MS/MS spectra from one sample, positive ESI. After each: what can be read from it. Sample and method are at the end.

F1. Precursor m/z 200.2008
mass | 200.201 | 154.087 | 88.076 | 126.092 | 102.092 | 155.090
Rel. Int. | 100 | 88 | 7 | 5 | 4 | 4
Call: Composition C12H26NO+; not identified further. tR 13.9 min.

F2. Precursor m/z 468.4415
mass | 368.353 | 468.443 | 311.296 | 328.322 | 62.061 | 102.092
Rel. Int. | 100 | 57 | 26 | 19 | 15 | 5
annotation | C23H46NO2+ (loss of C6H12O) | C29H58NO3+ precursor | C20H39O2+ (loss of C9H19NO) | C20H42NO2+ (loss of C9H16O) | C2H8NO+ | C5H12NO+
Call: Likely CCCCCCCCCCCCCCCCCC(=O)OCCN1C(C)(C)CC(O)CC1(C)C or a close isomer (C29H57NO3, [M+H]+). Likely class: Fatty Acyls. Estimated probability 0.71. tR 13.9 min.
Chance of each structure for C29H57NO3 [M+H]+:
CCCCCCCCCCCCCCCCCC(=O)OCCN1C(C)(C)CC(O)CC1(C)C 71%
none of these 29%

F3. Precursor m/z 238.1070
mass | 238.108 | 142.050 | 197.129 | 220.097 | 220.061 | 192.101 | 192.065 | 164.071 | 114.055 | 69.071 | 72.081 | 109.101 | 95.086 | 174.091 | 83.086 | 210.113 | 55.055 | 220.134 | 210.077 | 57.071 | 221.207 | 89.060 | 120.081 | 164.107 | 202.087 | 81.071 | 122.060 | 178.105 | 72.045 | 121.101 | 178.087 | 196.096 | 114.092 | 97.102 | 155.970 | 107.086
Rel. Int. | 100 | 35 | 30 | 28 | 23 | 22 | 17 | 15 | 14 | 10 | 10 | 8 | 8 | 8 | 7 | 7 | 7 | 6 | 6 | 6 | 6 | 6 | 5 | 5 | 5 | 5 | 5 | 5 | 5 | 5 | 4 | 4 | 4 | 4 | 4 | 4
annotation | C12H16NO4+ precursor | C6H8NO3+ (loss of C6H8O) | - | - | - | - | - | C9H10NO2+ (loss of C3H6O2) | C5H8NO2+ (loss of C7H8O2) | C5H9+ (loss of C7H7NO4) | C4H10N+ (loss of C8H6O4) | C8H13+ (loss of C4H3NO4) | C7H11+ (loss of C5H5NO4) | C11H12NO+ (loss of CH2O2 + H2O) | C6H11+ (loss of C6H5NO4) | C11H16NO3+ (loss of CO) | C4H7+ (loss of C8H9NO4) | - | C10H12NO4+ (loss of C2H4) | C4H9+ (loss of C8H7NO4) | - | C4H9O2+ (loss of C8H7NO2) | C8H10N+ (loss of C4H6O4) | C10H14NO+ (loss of C2H2O3) | C12H12NO2+ (loss of 2 H2O) | C6H9+ (loss of C6H7NO4) | C7H8NO+ (loss of C5H8O3) | - | C3H6NO+ (loss of C9H10O3) | C9H13+ (loss of C3H3NO4) | C10H12NO2+ (loss of C2H4O2) | - | C6H12NO+ (loss of C6H4O3) | C7H13+ (loss of C5H3NO4) | - | C8H11+ (loss of C4H5NO4)
Call: Tentative composition C12H16NO4+. Estimated probability 0.83. tR 13.9 min.

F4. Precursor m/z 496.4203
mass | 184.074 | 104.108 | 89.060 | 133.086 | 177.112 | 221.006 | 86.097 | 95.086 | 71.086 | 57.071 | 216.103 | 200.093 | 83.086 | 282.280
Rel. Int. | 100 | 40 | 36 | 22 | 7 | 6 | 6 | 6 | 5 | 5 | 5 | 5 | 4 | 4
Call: Small ions: 133.086 C6H13O3+, 104.108 C5H14NO+, 95.086 C7H11+, 89.060 C4H9O2+, 86.097 C5H12N+, 71.086 C5H11+, 57.071 C4H9+. No formula scored well. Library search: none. tR 13.9 min.

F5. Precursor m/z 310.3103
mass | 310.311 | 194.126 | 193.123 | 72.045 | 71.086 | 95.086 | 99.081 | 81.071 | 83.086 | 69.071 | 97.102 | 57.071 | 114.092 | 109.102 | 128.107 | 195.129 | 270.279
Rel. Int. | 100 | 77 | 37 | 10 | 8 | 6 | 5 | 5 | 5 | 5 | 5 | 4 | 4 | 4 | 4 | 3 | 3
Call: Tentative composition C20H40NO+. A better scan would help confirm this. Some main peaks are unassigned, so the spectrum may be mixed. tR 13.9 min.

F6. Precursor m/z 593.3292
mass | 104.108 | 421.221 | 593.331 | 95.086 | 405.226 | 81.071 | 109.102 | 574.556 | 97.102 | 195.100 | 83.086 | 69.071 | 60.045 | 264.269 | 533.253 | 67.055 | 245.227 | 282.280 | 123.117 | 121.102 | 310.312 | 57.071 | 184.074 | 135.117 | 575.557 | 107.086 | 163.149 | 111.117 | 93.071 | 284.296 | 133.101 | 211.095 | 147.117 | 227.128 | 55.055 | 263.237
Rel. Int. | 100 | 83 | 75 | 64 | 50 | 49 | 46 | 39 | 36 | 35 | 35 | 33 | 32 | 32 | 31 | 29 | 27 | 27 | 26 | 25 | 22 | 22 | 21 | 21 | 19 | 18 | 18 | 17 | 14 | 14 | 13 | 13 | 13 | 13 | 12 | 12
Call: Small ions: 163.149 C12H19+, 147.117 C11H15+, 135.117 C10H15+, 133.101 C10H13+, 123.117 C9H15+, 121.102 C9H13+, 111.117 C8H15+, 109.102 C8H13+, 107.086 C8H11+, 104.108 C5H14NO+, 97.102 C7H13+, 95.086 C7H11+, 93.071 C7H9+, 83.086 C6H11+, 81.071 C6H9+, 69.071 C5H9+, 67.055 C5H7+, 60.045 C2H6NO+, 57.071 C4H9+, 55.055 C4H7+. No formula scored well. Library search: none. tR 14.0 min.

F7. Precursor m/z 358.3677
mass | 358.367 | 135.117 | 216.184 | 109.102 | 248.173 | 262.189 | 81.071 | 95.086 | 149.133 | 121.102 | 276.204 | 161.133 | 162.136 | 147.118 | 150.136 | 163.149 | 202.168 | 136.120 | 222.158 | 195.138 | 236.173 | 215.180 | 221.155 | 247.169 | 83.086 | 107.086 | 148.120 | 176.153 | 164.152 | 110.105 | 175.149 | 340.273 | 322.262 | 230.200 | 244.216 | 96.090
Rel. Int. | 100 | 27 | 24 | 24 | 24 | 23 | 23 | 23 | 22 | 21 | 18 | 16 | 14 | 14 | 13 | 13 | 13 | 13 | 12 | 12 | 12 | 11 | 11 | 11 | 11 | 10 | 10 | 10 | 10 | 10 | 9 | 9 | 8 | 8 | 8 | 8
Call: Small ions: 149.133 C11H17+, 147.118 C11H15+, 135.117 C10H15+, 121.102 C9H13+, 109.102 C8H13+, 107.086 C8H11+, 95.086 C7H11+, 83.086 C6H11+, 81.071 C6H9+. No formula scored well. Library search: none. tR 14.0 min.

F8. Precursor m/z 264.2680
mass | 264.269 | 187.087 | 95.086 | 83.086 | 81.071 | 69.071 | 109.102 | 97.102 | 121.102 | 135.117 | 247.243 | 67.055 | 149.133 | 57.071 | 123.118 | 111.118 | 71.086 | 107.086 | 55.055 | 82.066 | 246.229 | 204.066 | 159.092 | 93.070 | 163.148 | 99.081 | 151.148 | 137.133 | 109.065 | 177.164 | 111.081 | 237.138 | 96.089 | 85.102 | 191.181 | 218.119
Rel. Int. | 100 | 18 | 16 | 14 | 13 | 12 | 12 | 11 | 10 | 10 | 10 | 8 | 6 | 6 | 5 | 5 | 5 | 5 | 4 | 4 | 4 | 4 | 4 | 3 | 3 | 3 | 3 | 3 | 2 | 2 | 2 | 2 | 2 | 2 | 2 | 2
annotation | C18H34N+ precursor | - | C7H11+ (loss of C11H23N) | C6H11+ (loss of C12H23N) | C6H9+ (loss of C12H25N) | C5H9+ (loss of C13H25N) | C8H13+ (loss of C10H21N) | C7H13+ (loss of C11H21N) | C9H13+ (loss of C9H21N) | C10H15+ (loss of C8H19N) | C18H31+ (loss of NH3) | C5H7+ (loss of C13H27N) | C11H17+ (loss of C7H17N) | C4H9+ | C9H15+ (loss of C9H19N) | C8H15+ (loss of C10H19N) | C5H11+ (loss of C13H23N) | C8H11+ (loss of C10H23N) | C4H7+ | C5H8N+ (loss of C13H26) | - | - | - | C7H9+ (loss of C11H25N) | C12H19+ (loss of C6H15N) | - | C11H19+ (loss of C7H15N) | C10H17+ (loss of C8H17N) | - | C13H21+ (loss of C5H13N) | - | - | - | C6H13+ (loss of C12H21N) | C14H23+ (loss of C4H11N) | -
Call: Composition C18H34N+; not identified further. May be an in-source fragment. Estimated probability 1.00. tR 14.0 min.

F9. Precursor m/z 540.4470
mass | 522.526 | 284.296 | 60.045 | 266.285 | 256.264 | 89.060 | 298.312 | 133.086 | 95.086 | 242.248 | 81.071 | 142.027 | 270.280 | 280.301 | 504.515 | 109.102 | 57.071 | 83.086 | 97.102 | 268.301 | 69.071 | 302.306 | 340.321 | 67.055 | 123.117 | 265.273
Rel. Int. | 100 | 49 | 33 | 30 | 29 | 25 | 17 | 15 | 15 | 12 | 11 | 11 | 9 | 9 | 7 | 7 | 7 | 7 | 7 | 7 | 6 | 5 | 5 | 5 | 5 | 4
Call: Small ions: 133.086 C6H13O3+, 109.102 C8H13+, 97.102 C7H13+, 95.086 C7H11+, 89.060 C4H9O2+, 83.086 C6H11+, 81.071 C6H9+, 69.071 C5H9+, 60.045 C2H6NO+, 57.071 C4H9+. No formula scored well. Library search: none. tR 14.0 min.

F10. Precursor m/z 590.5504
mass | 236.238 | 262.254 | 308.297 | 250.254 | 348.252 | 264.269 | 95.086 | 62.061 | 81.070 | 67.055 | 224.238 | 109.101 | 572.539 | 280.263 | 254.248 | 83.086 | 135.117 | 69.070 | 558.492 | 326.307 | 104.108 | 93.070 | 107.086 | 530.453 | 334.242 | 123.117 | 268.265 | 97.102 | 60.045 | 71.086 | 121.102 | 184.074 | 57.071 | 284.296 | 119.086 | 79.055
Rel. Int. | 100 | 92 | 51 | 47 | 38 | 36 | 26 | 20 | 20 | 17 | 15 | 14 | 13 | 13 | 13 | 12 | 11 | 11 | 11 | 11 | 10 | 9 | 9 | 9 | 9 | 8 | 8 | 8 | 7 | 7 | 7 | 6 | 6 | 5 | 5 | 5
annotation | C16H30N+ | C18H32N+ | C20H38NO+ | C17H32N+ | - | C18H34N+ | C7H11+ | C2H8NO+ | C6H9+ | C5H7+ | C15H30N+ | C8H13+ | - | - | C16H32NO+ | C6H11+ | C10H15+ | C5H9+ | - | C20H40NO2+ | C5H14NO+ | C7H9+ | C8H11+ | - | - | C9H15+ | C17H34NO+ | C7H13+ | C2H6NO+ | C5H11+ | C9H13+ | - | C4H9+ | C18H38NO+ | C9H11+ | C6H7+
Call: Probably Cer 38:3;O2, C38H71NO3, as [M+H]+. Estimated probability 0.86. tR 14.0 min.

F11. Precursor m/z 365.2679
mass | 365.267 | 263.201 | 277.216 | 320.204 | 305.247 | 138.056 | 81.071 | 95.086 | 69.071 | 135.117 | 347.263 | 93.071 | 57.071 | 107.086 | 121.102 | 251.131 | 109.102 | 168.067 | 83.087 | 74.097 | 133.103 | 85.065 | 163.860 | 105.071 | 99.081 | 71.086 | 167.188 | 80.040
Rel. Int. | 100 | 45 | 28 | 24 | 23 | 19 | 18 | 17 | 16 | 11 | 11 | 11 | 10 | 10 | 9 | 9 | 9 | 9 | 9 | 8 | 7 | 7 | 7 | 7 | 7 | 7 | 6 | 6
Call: Losses from the precursor: C2H4O2 to 305.247. Small ions: 138.056 C7H8NO2+, 135.117 C10H15+, 121.102 C9H13+, 109.102 C8H13+, 107.086 C8H11+, 99.081 C6H11O+, 95.086 C7H11+, 93.071 C7H9+, 85.065 C5H9O+, 81.071 C6H9+, 74.097 C4H12N+, 71.086 C5H11+, 69.071 C5H9+. No formula scored well. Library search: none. tR 14.0 min.

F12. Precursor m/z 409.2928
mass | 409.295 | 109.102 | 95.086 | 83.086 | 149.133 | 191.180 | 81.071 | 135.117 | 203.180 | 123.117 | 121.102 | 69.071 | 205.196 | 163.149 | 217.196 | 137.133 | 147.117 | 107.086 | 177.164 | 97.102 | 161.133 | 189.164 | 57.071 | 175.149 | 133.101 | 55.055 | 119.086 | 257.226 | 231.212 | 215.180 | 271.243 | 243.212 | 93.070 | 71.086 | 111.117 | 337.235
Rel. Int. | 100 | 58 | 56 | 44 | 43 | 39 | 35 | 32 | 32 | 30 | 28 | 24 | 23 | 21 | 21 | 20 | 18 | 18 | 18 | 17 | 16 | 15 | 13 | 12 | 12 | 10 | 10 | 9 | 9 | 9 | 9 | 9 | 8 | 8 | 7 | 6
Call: Small ions: 163.149 C12H19+, 161.133 C12H17+, 149.133 C11H17+, 147.117 C11H15+, 137.133 C10H17+, 135.117 C10H15+, 133.101 C10H13+, 123.117 C9H15+, 121.102 C9H13+, 119.086 C9H11+, 111.117 C8H15+, 109.102 C8H13+, 107.086 C8H11+, 97.102 C7H13+, 95.086 C7H11+, 93.070 C7H9+, 83.086 C6H11+, 81.071 C6H9+, 71.086 C5H11+, 69.071 C5H9+, 57.071 C4H9+. Tentative formulas, best first: C22H42NaO5+ (score 0.09, explains 100%). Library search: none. tR 14.0 min.

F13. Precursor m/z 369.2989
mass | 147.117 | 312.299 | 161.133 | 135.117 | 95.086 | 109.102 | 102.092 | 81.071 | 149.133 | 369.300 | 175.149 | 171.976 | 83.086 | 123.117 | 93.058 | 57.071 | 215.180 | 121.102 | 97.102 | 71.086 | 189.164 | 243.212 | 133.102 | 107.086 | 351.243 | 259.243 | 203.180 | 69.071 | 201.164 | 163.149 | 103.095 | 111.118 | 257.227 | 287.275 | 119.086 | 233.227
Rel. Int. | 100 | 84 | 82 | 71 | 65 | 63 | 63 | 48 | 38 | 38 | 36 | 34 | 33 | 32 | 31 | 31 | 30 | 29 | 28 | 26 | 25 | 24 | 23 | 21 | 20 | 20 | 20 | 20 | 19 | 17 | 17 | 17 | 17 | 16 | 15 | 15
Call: Small ions: 163.149 C12H19+, 161.133 C12H17+, 149.133 C11H17+, 147.117 C11H15+, 135.117 C10H15+, 133.102 C10H13+, 123.117 C9H15+, 121.102 C9H13+, 119.086 C9H11+, 111.118 C8H15+, 109.102 C8H13+, 107.086 C8H11+, 102.092 C5H12NO+, 97.102 C7H13+, 95.086 C7H11+, 83.086 C6H11+, 81.071 C6H9+, 71.086 C5H11+, 69.071 C5H9+, 57.071 C4H9+. No formula scored well. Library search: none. tR 14.0 min.

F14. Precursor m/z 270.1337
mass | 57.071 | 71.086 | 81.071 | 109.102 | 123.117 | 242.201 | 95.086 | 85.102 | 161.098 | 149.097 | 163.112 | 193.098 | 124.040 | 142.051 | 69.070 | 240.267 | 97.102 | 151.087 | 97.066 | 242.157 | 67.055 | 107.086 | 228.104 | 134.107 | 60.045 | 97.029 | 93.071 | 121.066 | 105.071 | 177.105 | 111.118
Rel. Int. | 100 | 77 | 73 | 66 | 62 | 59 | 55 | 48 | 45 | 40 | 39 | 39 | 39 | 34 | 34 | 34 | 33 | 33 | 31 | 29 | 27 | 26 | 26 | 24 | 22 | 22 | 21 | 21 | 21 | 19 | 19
annotation | C4H9+ | C5H11+ (loss of C8H9NO5) | C6H9+ (loss of C7H11NO5) | C8H13+ (loss of C5H7NO5) | C9H15+ (loss of C4H5NO5) | - | C7H11+ (loss of C6H9NO5) | C6H13+ (loss of C7H7NO5) | C11H13O+ (loss of C2H7NO4) | C10H13O+ (loss of C3H7NO4) | C11H15O+ (loss of C2H5NO4) | - | C6H6NO2+ (loss of C7H14O3) | C6H8NO3+ (loss of C7H12O2) | C5H9+ | - | C7H13+ (loss of C6H7NO5) | - | C6H9O+ (loss of C7H11NO4) | - | C5H7+ | C8H11+ (loss of C5H9NO5) | - | - | C2H6NO+ | C5H5O2+ (loss of C8H15NO3) | C7H9+ (loss of C6H11NO5) | C8H9O+ (loss of C5H11NO4) | C8H9+ (loss of C5H11NO5) | - | C8H15+ (loss of C5H5NO5)
Call: Tentative composition C13H20NO5+. Estimated probability 0.63. tR 14.0 min.

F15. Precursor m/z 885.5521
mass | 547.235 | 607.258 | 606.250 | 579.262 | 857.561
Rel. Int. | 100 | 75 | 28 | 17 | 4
annotation | C33H31N4O4+ | C35H35N4O6+ | C35H34N4O6+• | C34H35N4O5+ | C54H73N4O5+ (loss of CO)
Call: Tentatively Pheophytin-b, C=Cc1c(C)c2cc3nc(c4c5[nH]c(cc6nc(cc1[nH]2)C(C=O)=C6CC)c(C)c5C(=O)C4C(=O)OC)C(CCC(=O)OCC=C(C)CCCC(C)CCCC(C)CCCC(C)C)C3C or a related isomer (C55H72N4O6, [M+H]+). Likely class: Tetrapyrroles and derivatives. Estimated probability 0.67. tR 14.0 min.
Chance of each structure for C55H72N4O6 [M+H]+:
Pheophytin-b, C=Cc1c(C)c2cc3nc(c4c5[nH]c(cc6nc(cc1[nH]2)C(C=O)=C6CC)c(C)c5C(=O)C4C(=O)OC)C(CCC(=O)OCC=C(C)CCCC(C)CCCC(C)CCCC(C)C)C3C 67%
none of these 33%

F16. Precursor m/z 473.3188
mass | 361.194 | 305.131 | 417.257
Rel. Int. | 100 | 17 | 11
annotation | C21H30O3P+ (loss of C8H16) | C17H22O3P+ (loss of C12H24) | C25H38O3P+ (loss of C4H8)
Call: Tentative composition C29H46O3P+. Likely class: Benzene and substituted derivatives. Estimated probability 0.72. tR 14.0 min.
Chance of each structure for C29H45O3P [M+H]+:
CC(C)(C)c1ccc(OP(C)(=O)Oc2ccc(C(C)(C)C)cc2C(C)(C)C)c(C(C)(C)C)c1 30%
bis(2,4-ditert-butylphenyl) methyl phosphite, COP(Oc1ccc(C(C)(C)C)cc1C(C)(C)C)Oc1ccc(C(C)(C)C)cc1C(C)(C)C 11%
Cc1cc(C(C)(C)C)c(OP(O)Oc2ccc(C(C)(C)C)cc2C(C)(C)C)c(C(C)(C)C)c1 4%
Cc1cc(C(C)(C)C)cc(C(C)(C)C)c1OP(O)Oc1ccc(C(C)(C)C)cc1C(C)(C)C 3%
none of these 52%

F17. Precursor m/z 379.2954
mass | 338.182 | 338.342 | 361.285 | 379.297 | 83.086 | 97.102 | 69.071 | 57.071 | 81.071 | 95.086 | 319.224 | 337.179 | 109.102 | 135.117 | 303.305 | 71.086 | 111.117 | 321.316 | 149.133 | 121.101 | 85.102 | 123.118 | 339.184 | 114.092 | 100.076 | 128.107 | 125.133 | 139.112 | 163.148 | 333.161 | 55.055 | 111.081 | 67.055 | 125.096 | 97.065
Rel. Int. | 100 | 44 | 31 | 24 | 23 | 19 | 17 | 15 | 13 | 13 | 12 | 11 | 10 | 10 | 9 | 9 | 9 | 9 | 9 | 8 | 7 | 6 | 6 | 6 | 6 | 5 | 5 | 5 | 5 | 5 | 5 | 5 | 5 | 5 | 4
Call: Tentative composition C22H39N2O3+. This spectrum alone may not be enough to confirm it. tR 14.0 min.

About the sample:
Source given for the study: cereal vinegar sediment (food)
Mass spectrometer: Q Exactive HF-X
Extract: 80% methanol
Material: cereal vinegar sediment
Method: positive mode, HSS T3, Q Exactive HF-X
Project: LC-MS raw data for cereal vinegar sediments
Tags: cereal vinegar sediment, LC-MS
Repository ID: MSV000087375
